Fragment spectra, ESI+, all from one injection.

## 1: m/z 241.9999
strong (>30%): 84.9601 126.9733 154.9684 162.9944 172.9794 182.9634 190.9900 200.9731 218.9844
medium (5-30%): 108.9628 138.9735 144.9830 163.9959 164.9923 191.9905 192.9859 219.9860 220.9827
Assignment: Reads as inorganic or metal-containing ion. Retention time: 0.4 min.

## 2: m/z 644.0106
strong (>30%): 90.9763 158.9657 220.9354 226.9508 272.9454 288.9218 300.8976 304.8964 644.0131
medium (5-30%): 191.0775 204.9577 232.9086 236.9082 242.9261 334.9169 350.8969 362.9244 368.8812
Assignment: Reads as inorganic or metal-containing ion. Retention time: 0.4 min.

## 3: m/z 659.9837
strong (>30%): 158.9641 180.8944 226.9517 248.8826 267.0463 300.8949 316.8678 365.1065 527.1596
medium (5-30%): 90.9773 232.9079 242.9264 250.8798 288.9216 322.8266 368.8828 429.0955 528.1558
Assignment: Reads as inorganic or metal-containing ion. Retention time: 0.5 min.

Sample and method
Sample origin: Kyphosus
Mass spectrometer: maXis
Method: polar C18, ESI positive, DDA, maXis HD
Extract: 50% MeOH/H2O
Gut section: hindgut 2
Material: gut digesta
Title: Fishgut Samples from Kona June 2019
